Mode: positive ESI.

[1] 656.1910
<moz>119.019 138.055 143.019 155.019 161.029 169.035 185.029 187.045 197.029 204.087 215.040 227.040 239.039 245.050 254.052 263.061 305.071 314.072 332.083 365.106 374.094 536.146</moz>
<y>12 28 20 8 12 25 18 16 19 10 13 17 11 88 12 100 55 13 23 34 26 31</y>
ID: By mass alone: 138.055 C7H8NO2+. Tentative formulas, best first: C27H34N3O16+, score 0.13. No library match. Elutes at 20 s.

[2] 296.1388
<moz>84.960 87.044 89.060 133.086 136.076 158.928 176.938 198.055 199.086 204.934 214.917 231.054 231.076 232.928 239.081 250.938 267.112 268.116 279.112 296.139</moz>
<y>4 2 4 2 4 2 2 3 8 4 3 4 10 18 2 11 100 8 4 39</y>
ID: Ion C17H18N3O2+, likely [M+H]+ of C17H17N3O2; structure open. Confidence 0.83. Elutes at 158 s.
Peaks:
296.139 = precursor
267.112 = C16H15N2O2+
199.086 = C12H11N2O+
Possible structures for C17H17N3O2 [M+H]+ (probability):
NCCc1nc2ccc(-c3ccc4c(c3)OCCO4)cc2[nH]1 (0.31)
NCCc1nc2ccc(-c3cccc4c3OCCO4)cc2[nH]1 (0.05)
something else (0.64)

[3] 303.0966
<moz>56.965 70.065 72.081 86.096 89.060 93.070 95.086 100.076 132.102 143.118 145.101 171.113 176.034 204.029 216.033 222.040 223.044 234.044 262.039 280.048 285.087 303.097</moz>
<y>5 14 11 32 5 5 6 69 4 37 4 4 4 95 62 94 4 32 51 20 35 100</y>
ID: Mass differences fit H2O to 285.087. Tentative formulas, best first: C15H15N2O5+, score 0.70. Top candidate: [M+H]+ of C15H14N2O5. Under C15H15N2O5+: assigned ions: 285.087 C15H13N2O4+, 222.040 C10H8NO5+, 204.029 C10H6NO4+, 176.034 C9H6NO3+, 145.101 C11H13+, 100.076 C5H10NO+, 95.086 C7H11+, 93.070 C7H9+, 89.060 C4H9O2+, 70.065 C4H8N+. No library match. Elutes at 162 s.

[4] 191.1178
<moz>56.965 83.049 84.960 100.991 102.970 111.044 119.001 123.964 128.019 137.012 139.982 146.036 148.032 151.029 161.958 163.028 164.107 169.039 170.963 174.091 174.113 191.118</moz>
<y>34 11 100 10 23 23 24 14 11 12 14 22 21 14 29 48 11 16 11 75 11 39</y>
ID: Best ion formula, uncertain: C11H15N2O+. Much of the strong signal is not assigned to this ion. Elutes at 104 s.

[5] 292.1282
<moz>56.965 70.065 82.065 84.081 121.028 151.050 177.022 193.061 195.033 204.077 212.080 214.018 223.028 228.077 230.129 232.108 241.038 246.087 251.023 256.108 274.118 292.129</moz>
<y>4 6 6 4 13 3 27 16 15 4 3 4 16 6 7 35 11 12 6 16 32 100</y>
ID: Best ion formula, uncertain: C14H18N3O4+. Confidence 0.59. Elutes at 135 s.
Peaks:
292.129 = precursor
274.118 = C14H16N3O3+
256.108 = C14H14N3O2+
246.087 = C12H12N3O3+
232.108 = C12H14N3O2+
230.129 = C13H16N3O+
228.077 = C12H10N3O2+
204.077 = C10H10N3O2+
193.061 = C9H9N2O3+
151.050 = C7H7N2O2+
121.028 = C7H5O2+
84.081 = C5H10N+
82.065 = C5H8N+
70.065 = C4H8N+

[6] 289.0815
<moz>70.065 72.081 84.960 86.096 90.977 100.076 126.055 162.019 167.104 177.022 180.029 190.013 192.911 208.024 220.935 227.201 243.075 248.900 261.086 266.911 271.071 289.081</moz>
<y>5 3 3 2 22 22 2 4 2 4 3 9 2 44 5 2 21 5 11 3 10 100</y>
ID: Best ion formula, uncertain: C14H13N2O5+. Elutes at 139 s.

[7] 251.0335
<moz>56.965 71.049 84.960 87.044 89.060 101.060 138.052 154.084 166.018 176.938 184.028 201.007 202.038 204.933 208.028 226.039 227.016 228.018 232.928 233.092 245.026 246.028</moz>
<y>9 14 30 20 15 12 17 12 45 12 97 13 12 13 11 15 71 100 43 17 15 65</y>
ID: Likely metal adduct ion. Confidence 0.54. Elutes at 58 s.

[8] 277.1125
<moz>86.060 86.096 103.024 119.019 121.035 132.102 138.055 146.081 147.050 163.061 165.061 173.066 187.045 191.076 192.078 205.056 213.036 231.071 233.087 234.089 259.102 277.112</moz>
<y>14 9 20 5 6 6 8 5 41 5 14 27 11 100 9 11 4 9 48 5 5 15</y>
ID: By mass alone: 86.060 C4H8NO+. No formula scored well. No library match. Elutes at 23 s.

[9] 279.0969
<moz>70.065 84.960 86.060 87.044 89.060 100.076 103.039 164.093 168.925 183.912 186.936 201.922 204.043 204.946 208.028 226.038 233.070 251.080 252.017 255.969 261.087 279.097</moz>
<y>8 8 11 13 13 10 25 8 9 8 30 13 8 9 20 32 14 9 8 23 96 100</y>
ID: Best ion formula, uncertain: C13H15N2O5+. Confidence 0.61. Elutes at 59 s.
Peaks:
279.097 = precursor
261.087 = C13H13N2O4+
103.039 = C4H7O3+
100.076 = C5H10NO+
89.060 = C4H9O2+
87.044 = C4H7O2+
86.060 = C4H8NO+
70.065 = C4H8N+
Possible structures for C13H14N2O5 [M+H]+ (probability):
3-(6,7-dimethoxy-3-oxo-4H-quinoxalin-2-yl)propanoic acid, COc1cc2nc(CCC(=O)O)c(=O)[nH]c2cc1OC (0.14)
something else (0.86)

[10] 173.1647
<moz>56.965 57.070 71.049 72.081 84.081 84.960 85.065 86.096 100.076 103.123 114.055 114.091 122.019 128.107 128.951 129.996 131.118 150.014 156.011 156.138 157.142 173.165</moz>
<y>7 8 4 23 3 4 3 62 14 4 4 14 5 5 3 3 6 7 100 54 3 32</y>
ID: Ion C9H21N2O+, likely [M+H]+ of C9H20N2O; structure open. A better scan would help confirm this. Confidence 0.92. Elutes at 33 s.
Peaks:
173.165 = precursor
156.138 = C9H18NO+
131.118 = C6H15N2O+
128.107 = C7H14NO+
114.091 = C6H12NO+
100.076 = C5H10NO+
86.096 = C5H12N+
72.081 = C4H10N+
71.049 = C4H7O+
57.070 = C4H9+

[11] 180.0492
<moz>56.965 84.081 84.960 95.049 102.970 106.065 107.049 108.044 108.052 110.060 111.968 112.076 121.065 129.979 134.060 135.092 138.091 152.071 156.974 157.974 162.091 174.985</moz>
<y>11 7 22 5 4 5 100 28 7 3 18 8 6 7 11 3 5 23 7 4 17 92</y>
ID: Best ion formula, uncertain: C5H10NO6+. Possibly formed in the source. Much of the strong signal is not assigned to this ion. Elutes at 117 s.

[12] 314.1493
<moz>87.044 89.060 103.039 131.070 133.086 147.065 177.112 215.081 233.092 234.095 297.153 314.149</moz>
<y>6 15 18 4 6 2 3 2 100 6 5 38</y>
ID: Tentative formulas, best first: C17H20N3O3+, score 0.88. Top candidate: [M+H]+ of C17H19N3O3. Under C17H20N3O3+: peaks explained: 233.092 C12H13N2O3+, 103.039 C4H7O3+, 87.044 C4H7O2+. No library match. Elutes at 100 s.

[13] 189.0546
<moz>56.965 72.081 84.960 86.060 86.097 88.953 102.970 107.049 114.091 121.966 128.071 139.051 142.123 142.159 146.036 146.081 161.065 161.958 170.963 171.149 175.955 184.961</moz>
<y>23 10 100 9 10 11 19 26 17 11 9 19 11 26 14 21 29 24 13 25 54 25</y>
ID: By mass alone: 128.071 C6H10NO2+, 114.091 C6H12NO+, 86.060 C4H8NO+, 72.081 C4H10N+. No formula scored well. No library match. Elutes at 115 s.

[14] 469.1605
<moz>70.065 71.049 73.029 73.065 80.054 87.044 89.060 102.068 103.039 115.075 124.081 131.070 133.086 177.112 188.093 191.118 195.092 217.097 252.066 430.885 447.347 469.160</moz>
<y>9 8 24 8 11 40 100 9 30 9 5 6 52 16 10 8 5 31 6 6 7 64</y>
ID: By mass alone: 131.070 C6H11O3+, 115.075 C6H11O2+, 103.039 C4H7O3+, 89.060 C4H9O2+, 87.044 C4H7O2+, 73.065 C4H9O+, 73.029 C3H5O2+, 71.049 C4H7O+, 70.065 C4H8N+. Tentative formulas, best first: C24H25N2O8+, score 0.25. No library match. Elutes at 226 s.

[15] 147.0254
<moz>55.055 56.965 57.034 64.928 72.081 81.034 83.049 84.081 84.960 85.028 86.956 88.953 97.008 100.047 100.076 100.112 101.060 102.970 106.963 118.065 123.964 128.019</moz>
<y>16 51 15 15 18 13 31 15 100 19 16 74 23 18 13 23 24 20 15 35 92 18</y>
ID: No formula scored well. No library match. Elutes at 63 s.

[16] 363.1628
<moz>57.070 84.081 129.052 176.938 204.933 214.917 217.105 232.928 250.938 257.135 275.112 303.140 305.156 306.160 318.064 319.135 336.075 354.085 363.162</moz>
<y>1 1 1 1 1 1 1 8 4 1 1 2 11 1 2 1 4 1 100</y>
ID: By mass alone: 84.081 C5H10N+, 57.070 C4H9+. No formula scored well. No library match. Elutes at 110 s.

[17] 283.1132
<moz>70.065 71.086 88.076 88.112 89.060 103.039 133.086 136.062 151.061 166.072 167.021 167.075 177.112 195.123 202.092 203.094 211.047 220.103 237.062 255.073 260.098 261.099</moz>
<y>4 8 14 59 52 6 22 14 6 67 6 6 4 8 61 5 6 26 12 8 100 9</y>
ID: By mass alone: 166.072 C6H8N5O+, 136.062 C5H6N5+, 103.039 C4H7O3+, 89.060 C4H9O2+, 88.076 C4H10NO+, 71.086 C5H11+. No formula scored well. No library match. Elutes at 30 s.

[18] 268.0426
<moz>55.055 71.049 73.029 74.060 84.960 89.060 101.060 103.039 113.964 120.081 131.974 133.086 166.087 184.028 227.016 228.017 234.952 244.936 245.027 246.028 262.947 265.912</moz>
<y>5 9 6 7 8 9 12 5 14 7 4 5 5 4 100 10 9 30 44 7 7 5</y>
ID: By mass alone: 101.060 C5H9O2+, 89.060 C4H9O2+, 74.060 C3H8NO+, 73.029 C3H5O2+, 71.049 C4H7O+, 55.055 C4H7+. No formula scored well. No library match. Elutes at 60 s.

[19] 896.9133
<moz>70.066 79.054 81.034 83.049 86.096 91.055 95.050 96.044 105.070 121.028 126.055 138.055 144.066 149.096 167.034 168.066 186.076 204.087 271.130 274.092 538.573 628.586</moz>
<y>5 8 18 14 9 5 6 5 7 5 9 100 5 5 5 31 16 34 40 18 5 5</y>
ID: By mass alone: 168.066 C8H10NO3+, 144.066 C6H10NO3+, 138.055 C7H8NO2+, 126.055 C6H8NO2+, 105.070 C8H9+, 96.044 C5H6NO+, 95.050 C6H7O+, 91.055 C7H7+, 86.096 C5H12N+, 83.049 C5H7O+, 81.034 C5H5O+, 79.054 C6H7+, 70.066 C4H8N+. No formula scored well. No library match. Elutes at 170 s.

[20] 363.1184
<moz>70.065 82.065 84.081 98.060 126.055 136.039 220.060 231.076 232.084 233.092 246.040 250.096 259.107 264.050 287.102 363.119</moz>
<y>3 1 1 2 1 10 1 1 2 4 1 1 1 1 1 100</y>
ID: Best ion formula, uncertain: C17H19N2O7+. Confidence 0.70. Elutes at 158 s.
Peaks:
363.119 = precursor
287.102 = C15H15N2O4+
264.050 = C12H10NO6+
259.107 = C14H15N2O3+
246.040 = C12H8NO5+
233.092 = C12H13N2O3+
232.084 = C12H12N2O3+•
231.076 = C12H11N2O3+
220.060 = C11H10NO4+
136.039 = C7H6NO2+
126.055 = C6H8NO2+
98.060 = C5H8NO+
84.081 = C5H10N+
82.065 = C5H8N+
70.065 = C4H8N+

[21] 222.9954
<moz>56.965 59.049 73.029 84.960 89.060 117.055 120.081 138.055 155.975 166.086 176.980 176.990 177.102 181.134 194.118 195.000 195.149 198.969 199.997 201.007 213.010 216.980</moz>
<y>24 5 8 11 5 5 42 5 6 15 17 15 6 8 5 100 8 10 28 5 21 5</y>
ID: Mass differences fit CO to 195.000, CH2O2 to 176.990. No formula scored well. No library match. Elutes at 55 s.

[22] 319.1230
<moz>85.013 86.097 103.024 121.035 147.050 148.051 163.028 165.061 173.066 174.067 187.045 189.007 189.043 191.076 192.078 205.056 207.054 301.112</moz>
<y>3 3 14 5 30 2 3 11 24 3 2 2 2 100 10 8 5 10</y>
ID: Mass differences fit H2O to 301.112, C6H10O4 to 173.066. No formula scored well. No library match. Elutes at 24 s.

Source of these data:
Source: Homo sapiens
MS platform: Q Exactive
Study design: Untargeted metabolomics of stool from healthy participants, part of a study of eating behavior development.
Sample: material: stool; method: C18 RP-UHPLC, Q Exactive, positive mode; clinical group: healthy; extract: ethanol-water (9:1)
Dataset: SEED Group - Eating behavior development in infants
Keywords: Metabolomics
